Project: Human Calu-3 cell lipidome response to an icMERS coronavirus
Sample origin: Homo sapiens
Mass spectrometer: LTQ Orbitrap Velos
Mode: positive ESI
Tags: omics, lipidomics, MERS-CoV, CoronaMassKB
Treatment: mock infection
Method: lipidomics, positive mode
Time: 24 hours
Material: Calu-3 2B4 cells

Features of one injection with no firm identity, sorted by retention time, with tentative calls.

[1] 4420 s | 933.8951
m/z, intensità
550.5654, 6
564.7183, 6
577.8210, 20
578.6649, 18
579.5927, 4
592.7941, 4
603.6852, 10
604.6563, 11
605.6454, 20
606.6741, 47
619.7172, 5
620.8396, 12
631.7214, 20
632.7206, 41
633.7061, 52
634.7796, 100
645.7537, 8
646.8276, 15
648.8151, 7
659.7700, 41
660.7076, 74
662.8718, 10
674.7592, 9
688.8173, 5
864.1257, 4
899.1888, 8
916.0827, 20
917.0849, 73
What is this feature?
Best ion formula, uncertain: C59H117N2O5+. A better scan would help confirm this.

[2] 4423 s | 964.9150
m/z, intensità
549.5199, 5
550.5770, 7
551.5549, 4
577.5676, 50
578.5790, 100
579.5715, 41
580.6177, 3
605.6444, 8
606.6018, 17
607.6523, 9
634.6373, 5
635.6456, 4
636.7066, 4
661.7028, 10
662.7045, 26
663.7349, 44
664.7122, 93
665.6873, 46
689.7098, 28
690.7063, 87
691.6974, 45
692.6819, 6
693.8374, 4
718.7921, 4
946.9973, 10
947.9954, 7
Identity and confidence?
Best ion formula, uncertain: C61H120NO6+. What was isolated is the M+2 isotope of that ion.

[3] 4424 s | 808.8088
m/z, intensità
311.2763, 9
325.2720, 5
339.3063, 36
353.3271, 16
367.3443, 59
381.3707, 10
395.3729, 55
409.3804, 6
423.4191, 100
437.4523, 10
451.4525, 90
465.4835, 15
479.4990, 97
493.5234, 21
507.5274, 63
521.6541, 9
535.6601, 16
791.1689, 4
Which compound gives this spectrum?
Best ion formula, uncertain: C52H106NO4+. A better scan would help confirm this.
